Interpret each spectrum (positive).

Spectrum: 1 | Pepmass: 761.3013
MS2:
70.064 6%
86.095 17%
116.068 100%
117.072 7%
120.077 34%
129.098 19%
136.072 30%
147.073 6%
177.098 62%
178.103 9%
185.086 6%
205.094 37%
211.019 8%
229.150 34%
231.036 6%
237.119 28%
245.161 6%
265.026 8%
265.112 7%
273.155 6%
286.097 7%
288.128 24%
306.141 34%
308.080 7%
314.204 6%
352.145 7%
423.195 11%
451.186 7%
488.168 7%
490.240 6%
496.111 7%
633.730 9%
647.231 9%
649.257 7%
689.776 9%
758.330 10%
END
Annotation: Low-mass fragments fit 86.095 C5H12N+, 70.064 C4H8N+. Often a marker: 86.095 (leucine or isoleucine immonium); isomers are possible. No formula scored well. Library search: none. Eluted at 225 s.

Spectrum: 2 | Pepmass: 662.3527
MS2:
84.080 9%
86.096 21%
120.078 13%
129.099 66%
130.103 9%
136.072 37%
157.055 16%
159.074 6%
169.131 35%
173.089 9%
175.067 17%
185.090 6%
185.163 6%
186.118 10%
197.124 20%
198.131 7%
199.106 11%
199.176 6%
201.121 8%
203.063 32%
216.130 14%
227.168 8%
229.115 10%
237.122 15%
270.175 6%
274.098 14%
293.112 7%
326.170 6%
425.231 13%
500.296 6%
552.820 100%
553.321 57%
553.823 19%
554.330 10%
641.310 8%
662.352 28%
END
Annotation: Low-mass fragments fit 86.096 C5H12N+, 84.080 C5H10N+. Often a marker: 86.096 (leucine or isoleucine immonium); isomers are possible. No formula scored well. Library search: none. Eluted at 225 s.

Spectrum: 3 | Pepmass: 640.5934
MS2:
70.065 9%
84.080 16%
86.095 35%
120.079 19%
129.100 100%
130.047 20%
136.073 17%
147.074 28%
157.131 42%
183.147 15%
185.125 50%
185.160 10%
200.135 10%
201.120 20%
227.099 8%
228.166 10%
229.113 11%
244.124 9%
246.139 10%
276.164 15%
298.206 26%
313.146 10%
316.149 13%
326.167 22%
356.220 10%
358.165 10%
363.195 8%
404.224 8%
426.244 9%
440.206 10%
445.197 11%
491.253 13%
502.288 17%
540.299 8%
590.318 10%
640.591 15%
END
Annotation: Low-mass fragments fit 86.095 C5H12N+, 84.080 C5H10N+, 70.065 C4H8N+. Often a marker: 86.095 (leucine or isoleucine immonium), 84.080 (lysine or pipecolate immonium); isomers are possible. No formula scored well. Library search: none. Eluted at 226 s.

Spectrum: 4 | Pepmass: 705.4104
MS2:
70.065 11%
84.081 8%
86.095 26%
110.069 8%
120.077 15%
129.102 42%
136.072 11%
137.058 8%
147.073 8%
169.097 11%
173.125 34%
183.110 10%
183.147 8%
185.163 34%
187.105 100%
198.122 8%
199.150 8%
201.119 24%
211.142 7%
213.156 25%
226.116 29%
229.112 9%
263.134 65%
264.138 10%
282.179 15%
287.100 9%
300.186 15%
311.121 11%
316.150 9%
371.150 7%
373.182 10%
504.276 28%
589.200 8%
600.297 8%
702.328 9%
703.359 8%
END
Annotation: Low-mass fragments fit 86.095 C5H12N+, 84.081 C5H10N+, 70.065 C4H8N+. Often a marker: 86.095 (leucine or isoleucine immonium); isomers are possible. No formula scored well. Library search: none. Eluted at 231 s.

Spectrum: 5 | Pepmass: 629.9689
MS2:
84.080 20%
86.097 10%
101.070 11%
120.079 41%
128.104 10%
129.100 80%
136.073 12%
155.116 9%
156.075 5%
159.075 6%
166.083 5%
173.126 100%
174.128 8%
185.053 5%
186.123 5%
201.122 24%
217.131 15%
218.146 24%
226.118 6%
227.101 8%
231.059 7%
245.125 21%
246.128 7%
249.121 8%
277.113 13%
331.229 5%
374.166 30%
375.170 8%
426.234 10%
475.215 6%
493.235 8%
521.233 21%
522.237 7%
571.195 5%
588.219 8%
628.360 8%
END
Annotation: Low-mass fragments fit 101.070 C4H9N2O+, 86.097 C5H12N+, 84.080 C5H10N+. Often a marker: 84.080 (lysine or pipecolate immonium); isomers are possible. No formula scored well. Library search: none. Eluted at 234 s.

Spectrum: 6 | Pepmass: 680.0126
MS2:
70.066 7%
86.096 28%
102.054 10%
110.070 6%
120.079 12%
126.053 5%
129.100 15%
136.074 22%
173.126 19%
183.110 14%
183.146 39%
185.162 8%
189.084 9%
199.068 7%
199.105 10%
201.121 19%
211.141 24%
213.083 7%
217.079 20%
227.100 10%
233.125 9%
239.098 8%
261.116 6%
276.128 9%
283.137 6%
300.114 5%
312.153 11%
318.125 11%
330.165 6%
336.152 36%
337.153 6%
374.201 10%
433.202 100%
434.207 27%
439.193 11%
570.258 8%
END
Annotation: Low-mass fragments fit 102.054 C4H8NO2+, 86.096 C5H12N+, 70.066 C4H8N+. Often a marker: 86.096 (leucine or isoleucine immonium); isomers are possible. No formula scored well. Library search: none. Eluted at 237 s.

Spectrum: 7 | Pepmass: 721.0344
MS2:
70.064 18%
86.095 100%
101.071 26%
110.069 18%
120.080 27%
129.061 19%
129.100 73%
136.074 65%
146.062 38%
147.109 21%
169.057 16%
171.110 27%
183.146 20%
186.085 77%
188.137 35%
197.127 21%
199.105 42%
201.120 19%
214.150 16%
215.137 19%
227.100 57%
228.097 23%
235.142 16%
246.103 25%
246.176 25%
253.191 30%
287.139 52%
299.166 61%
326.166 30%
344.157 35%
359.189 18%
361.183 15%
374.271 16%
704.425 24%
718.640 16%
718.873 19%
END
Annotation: Low-mass fragments fit 101.071 C4H9N2O+, 86.095 C5H12N+, 70.064 C4H8N+. Often a marker: 86.095 (leucine or isoleucine immonium), 70.064 (proline immonium); isomers are possible. No formula scored well. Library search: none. Eluted at 239 s.

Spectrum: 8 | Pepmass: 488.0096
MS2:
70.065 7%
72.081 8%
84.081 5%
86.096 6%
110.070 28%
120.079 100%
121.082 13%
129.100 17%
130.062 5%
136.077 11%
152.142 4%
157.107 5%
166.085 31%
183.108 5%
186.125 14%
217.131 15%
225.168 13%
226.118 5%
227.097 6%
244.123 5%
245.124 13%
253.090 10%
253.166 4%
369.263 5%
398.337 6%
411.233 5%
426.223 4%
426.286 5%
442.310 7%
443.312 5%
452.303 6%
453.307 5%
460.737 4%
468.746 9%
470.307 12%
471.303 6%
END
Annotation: Low-mass fragments fit 86.096 C5H12N+, 72.081 C4H10N+, 70.065 C4H8N+. No formula scored well. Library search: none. Eluted at 249 s.

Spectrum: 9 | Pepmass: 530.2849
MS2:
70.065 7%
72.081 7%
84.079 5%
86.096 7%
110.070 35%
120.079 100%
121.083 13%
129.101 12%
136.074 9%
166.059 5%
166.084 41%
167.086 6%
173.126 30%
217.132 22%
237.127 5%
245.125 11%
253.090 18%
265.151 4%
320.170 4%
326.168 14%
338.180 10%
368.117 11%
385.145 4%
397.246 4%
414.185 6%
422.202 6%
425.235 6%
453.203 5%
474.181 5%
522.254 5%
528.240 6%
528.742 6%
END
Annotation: Low-mass fragments fit 86.096 C5H12N+, 84.079 C5H10N+, 72.081 C4H10N+, 70.065 C4H8N+. No formula scored well. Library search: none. Eluted at 251 s.

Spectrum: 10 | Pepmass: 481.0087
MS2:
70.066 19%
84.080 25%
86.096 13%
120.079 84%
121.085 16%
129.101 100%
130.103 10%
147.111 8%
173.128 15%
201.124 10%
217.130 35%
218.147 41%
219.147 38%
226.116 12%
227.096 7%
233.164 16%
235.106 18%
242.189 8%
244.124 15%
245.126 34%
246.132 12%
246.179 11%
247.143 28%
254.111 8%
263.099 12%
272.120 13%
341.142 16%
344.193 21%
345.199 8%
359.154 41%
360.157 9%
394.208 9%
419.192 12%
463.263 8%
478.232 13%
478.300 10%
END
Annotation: Low-mass fragments fit 147.111 C6H15N2O2+, 86.096 C5H12N+, 84.080 C5H10N+, 70.066 C4H8N+. Often a marker: 84.080 (lysine or pipecolate immonium), 70.066 (proline immonium); isomers are possible. No formula scored well. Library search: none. Eluted at 255 s.

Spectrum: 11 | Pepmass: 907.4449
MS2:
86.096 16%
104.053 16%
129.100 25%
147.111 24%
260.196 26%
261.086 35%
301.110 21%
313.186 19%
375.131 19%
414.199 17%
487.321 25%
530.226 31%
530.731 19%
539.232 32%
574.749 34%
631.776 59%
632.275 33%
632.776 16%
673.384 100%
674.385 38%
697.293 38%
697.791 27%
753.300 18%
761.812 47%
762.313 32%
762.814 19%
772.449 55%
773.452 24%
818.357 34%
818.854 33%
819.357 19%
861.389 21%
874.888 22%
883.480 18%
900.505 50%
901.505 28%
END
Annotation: Low-mass fragments fit 147.111 C6H15N2O2+, 86.096 C5H12N+. Often a marker: 86.096 (leucine or isoleucine immonium); isomers are possible. No formula scored well. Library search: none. Eluted at 255 s.

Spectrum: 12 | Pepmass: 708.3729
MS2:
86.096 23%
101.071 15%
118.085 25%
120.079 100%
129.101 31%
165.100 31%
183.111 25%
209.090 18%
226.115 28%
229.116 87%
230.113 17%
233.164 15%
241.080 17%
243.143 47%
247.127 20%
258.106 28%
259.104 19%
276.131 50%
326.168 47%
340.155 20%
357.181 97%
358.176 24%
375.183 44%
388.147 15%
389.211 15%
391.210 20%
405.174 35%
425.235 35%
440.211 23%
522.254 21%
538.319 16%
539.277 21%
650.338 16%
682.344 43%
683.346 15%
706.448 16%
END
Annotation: Low-mass fragments fit 118.085 C5H12NO2+, 101.071 C4H9N2O+, 86.096 C5H12N+. Often a marker: 86.096 (leucine or isoleucine immonium); isomers are possible. No formula scored well. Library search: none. Eluted at 257 s.

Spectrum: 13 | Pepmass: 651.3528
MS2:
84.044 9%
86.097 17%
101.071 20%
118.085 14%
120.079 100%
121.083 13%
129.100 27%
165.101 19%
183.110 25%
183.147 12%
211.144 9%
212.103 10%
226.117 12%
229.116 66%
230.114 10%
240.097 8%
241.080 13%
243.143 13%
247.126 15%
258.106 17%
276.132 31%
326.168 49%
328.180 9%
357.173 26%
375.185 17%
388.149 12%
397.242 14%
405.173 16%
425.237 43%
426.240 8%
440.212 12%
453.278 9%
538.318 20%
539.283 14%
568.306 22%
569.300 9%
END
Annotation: Low-mass fragments fit 118.085 C5H12NO2+, 101.071 C4H9N2O+, 86.097 C5H12N+. Often a marker: 86.097 (leucine or isoleucine immonium); isomers are possible. No formula scored well. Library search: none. Eluted at 259 s.

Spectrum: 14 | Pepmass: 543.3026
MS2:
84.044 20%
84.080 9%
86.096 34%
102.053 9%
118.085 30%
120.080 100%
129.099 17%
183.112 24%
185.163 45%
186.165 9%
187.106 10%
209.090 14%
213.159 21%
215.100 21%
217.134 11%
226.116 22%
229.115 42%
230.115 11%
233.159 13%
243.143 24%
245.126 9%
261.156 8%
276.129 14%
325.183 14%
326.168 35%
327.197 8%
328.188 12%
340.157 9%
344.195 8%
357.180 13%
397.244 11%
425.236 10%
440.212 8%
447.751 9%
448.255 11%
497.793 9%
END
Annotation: Mass differences fit C6H10O4 to 397.244. Low-mass fragments fit 118.085 C5H12NO2+, 102.053 C4H8NO2+, 86.096 C5H12N+, 84.080 C5H10N+. Often a marker: 86.096 (leucine or isoleucine immonium); isomers are possible. No formula scored well. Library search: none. Eluted at 266 s.

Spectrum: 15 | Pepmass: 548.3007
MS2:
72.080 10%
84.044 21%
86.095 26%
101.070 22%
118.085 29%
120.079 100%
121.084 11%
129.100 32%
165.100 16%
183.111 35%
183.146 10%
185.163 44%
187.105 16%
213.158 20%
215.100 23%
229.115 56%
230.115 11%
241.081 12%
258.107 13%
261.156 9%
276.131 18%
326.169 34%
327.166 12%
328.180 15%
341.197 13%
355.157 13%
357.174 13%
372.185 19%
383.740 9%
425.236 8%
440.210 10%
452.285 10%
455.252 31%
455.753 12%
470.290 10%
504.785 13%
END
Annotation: Low-mass fragments fit 118.085 C5H12NO2+, 101.070 C4H9N2O+, 86.095 C5H12N+, 72.080 C4H10N+. Often a marker: 86.095 (leucine or isoleucine immonium); isomers are possible. No formula scored well. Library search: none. Eluted at 268 s.

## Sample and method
Species: Solanum tuberosum
Mass spectrometer: maXis
Preparation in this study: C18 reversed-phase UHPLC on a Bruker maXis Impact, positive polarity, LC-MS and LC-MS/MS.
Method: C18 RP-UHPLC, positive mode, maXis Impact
Data set: Food potato 2018
